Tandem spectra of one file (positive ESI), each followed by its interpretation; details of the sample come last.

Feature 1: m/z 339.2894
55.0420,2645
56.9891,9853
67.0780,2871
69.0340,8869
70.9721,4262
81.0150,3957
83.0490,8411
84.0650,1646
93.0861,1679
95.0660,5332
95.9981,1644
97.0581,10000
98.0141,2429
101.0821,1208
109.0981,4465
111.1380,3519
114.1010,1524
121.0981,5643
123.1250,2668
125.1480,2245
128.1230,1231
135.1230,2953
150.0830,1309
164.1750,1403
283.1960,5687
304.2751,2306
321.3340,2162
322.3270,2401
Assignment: Best ion formula, uncertain: C21H39O3+. Some main peaks are unassigned, so the spectrum may be mixed. tR 25.5 min.

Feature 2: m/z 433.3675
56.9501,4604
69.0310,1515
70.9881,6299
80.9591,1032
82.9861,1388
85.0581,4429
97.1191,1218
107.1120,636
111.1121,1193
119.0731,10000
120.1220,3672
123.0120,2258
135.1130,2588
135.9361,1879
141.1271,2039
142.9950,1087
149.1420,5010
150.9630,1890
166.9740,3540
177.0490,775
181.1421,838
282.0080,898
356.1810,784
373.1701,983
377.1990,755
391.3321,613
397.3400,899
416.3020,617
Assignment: No formula scored well. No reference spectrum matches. tR 25.5 min.

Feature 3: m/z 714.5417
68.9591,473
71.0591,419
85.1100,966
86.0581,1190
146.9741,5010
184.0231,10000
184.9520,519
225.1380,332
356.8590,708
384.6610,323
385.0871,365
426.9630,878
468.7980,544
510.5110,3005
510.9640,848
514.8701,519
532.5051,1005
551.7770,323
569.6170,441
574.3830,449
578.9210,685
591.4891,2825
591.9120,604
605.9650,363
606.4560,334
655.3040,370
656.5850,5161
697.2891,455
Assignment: Best ion formula, uncertain: C38H78NNaO7P+. This ion alone may not settle the call. tR 25.5 min.

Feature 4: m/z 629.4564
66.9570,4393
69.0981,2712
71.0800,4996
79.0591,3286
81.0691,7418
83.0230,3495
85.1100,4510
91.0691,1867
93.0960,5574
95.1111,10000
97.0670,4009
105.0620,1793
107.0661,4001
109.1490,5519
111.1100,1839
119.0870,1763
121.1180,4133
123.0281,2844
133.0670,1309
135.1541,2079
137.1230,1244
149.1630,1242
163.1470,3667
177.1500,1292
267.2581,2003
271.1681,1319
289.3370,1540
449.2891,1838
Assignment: No formula scored well. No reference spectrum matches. tR 25.5 min.

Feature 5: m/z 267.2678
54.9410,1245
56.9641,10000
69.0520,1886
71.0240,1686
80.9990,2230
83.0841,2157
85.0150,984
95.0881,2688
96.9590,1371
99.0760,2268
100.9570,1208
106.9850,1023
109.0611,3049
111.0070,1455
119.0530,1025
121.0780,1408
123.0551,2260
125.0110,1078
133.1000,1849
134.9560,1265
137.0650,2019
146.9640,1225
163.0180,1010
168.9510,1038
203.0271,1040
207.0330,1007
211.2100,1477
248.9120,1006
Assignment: No formula scored well. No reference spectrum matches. tR 25.5 min.

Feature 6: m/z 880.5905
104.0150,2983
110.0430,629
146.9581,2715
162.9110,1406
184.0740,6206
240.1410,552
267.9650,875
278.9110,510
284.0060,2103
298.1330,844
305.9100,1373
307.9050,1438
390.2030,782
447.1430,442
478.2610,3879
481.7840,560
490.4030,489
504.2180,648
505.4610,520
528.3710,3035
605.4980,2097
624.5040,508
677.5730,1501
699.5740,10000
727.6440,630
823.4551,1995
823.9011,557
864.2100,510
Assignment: Best ion formula, uncertain: C45H87NO13P+. A better scan would help confirm this. tR 25.5 min.

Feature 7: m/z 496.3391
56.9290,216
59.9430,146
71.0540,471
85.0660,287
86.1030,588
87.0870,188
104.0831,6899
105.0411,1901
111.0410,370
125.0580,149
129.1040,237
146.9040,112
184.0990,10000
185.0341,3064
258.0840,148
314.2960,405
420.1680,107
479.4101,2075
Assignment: Best ion formula, uncertain: C24H51NO7P+. A better scan would help confirm this. Some main peaks are unassigned, so the spectrum may be mixed. tR 25.5 min.

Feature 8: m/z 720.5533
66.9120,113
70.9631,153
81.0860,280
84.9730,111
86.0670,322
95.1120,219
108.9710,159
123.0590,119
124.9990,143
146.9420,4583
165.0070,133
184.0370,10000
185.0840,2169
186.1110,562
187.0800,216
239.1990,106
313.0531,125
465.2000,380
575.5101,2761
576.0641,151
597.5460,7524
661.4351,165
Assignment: Probably PC 31:0, C39H78NO8P, as [M+H]+. tR 25.5 min.

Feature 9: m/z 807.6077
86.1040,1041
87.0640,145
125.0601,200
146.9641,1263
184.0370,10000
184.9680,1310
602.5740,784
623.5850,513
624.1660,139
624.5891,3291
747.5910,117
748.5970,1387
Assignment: Best ion formula, uncertain: C47H85NO7P+. What was isolated is the M+1 isotope of that ion. (p = 0.52). tR 25.5 min.

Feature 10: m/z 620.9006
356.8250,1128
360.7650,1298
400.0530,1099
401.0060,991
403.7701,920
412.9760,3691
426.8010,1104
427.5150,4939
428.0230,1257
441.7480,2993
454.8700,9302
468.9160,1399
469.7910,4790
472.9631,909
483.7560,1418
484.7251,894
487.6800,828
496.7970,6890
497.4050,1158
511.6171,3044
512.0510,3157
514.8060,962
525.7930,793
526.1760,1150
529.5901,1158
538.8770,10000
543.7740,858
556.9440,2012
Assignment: Likely inorganic or metal-containing ion. (p = 0.65). tR 25.5 min.

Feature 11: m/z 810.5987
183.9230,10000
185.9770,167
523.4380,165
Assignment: Best ion formula, uncertain: C46H85NO8P+. A better scan would help confirm this. Some main peaks are unassigned, so the spectrum may be mixed. tR 25.5 min.

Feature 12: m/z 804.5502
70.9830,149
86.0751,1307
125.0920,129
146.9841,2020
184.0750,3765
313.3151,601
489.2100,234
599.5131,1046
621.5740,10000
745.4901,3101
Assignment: Best ion formula, uncertain: C46H79NO8P+. A better scan would help confirm this. tR 25.5 min.

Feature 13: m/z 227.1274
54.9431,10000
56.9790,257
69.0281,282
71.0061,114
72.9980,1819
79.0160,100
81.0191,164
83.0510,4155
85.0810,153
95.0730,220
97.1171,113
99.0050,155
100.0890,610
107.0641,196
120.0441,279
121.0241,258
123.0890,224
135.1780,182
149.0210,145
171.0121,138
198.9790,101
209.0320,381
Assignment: Best ion formula, uncertain: C12H19O4+. A better scan would help confirm this. Some main peaks are unassigned, so the spectrum may be mixed. tR 25.5 min.

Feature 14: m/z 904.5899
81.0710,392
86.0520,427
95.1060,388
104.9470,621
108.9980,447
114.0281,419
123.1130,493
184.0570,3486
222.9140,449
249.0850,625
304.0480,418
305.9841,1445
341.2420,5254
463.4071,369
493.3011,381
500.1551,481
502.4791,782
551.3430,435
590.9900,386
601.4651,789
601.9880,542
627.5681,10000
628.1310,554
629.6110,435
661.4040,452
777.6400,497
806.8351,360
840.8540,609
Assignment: Probably PI 38:4, C47H83O13P, as [M+NH4]+. (p = 0.74). tR 25.5 min.
Assigned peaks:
305.9841 C5H9NO12P+
601.4651 C34H65O8+
627.5681 C42H75O3+
661.4040 C34H62O10P+

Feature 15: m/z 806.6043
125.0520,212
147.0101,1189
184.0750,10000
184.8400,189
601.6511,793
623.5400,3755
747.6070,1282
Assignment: Best ion formula, uncertain: C47H85NO7P+. (p = 0.55). tR 25.5 min.
Assigned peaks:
184.0750 C12H10NO+

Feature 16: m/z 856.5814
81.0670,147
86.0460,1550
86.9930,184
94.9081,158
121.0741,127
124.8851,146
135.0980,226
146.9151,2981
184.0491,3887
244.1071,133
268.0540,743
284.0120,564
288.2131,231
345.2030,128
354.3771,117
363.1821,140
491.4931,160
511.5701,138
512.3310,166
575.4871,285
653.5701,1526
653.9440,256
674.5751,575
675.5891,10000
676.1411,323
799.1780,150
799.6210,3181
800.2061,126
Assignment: Tentatively the lipid PC 40:6 (C48H84NO8P, [M+Na]+). A better scan would help confirm this. (p = 0.57). tR 25.5 min.
Assigned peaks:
268.0540 C6H16NNaO7P+

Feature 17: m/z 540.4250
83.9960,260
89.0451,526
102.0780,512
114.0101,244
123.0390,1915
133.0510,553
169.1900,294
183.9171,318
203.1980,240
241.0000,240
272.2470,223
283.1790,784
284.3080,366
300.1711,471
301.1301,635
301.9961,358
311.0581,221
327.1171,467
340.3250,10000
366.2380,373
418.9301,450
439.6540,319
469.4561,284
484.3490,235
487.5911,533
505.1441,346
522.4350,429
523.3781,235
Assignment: Best ion formula, uncertain: C31H58NO6+. Some main peaks are unassigned, so the spectrum may be mixed. tR 25.5 min.

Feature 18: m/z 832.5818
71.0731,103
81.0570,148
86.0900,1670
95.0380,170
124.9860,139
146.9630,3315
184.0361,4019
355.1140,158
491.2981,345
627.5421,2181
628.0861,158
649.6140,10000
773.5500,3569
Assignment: Ion C46H84NNaO8P+, likely [M+Na]+ of C46H84NO8P; structure open. Class: Glycerophospholipids. A better scan would help confirm this. (p = 0.90). tR 25.5 min.
Assigned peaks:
627.5421 C36H77NaO4P+
649.6140 C45H79NO+•

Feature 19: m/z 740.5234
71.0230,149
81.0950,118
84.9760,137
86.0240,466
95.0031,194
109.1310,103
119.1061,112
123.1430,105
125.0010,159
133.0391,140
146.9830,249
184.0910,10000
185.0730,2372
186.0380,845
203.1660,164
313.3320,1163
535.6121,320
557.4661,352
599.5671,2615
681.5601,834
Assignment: Ion formula C41H75NO8P+; adduct and structure open. A better scan would help confirm this. Some main peaks are unassigned, so the spectrum may be mixed. tR 25.6 min.

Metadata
Source: Homo sapiens
Acquired on: Orbitrap Eclipse
Run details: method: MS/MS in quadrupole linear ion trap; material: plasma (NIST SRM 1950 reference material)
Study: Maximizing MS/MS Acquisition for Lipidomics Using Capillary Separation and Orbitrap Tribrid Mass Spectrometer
